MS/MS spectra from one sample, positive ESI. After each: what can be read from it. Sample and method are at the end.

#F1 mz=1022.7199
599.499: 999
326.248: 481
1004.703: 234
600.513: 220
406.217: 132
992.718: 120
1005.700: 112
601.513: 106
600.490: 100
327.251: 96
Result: Mass differences fit NH3 to 1005.700, CH2O to 992.718. No confident formula. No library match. Retention time: 5.0 min. Collision energy 20.

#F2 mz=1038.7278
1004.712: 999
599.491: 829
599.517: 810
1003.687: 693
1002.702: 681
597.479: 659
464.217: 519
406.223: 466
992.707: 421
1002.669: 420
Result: Mass differences fit H2O + NH3 to 1003.687, 2 H2O to 1002.702. No confident formula. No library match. Retention time: 5.0 min. Collision energy 20.

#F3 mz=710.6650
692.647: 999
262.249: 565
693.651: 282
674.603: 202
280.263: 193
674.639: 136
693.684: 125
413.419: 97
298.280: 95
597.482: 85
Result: Ion formula probably C44H88NO5+. The call may need more than this one scan. Retention time: 5.8 min. Collision energy 20.

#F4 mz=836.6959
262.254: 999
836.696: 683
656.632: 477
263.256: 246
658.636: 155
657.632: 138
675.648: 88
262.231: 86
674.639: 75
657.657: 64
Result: Probably HexCer 44:3;O2, C50H93NO8, as [M+H]+. (p = 0.78). Retention time: 5.9 min. Collision energy 20.
Annotated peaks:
- 262.254 C18H32N+
- 656.632 C44H82NO2+
- 657.632 C48H81+
- 657.657 C45H85O2+
- 674.639 C44H84NO3+
- 675.648 C48H83O+
- 836.696 precursor

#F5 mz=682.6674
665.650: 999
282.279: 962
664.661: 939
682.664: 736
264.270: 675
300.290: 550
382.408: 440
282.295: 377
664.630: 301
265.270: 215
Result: Tentatively the lipid Cer 43:0;O3 (C43H87NO4, [M+H]+). (p = 0.52). Retention time: 6.3 min. Collision energy 20.
Annotated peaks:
- 264.270 C18H34N+
- 282.279 C18H36NO+
- 300.290 C18H38NO2+
- 382.408 C25H52NO+
- 664.661 C43H86NO3+ loss of H2O
- 665.650 C43H85O4+ loss of NH3
- 682.664 precursor

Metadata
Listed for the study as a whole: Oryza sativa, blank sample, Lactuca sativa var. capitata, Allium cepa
Acquired on: Waters Xevo G2 Q-Tof
This injection: organism: Zingiber officinale; tissue: rhizome
Dataset: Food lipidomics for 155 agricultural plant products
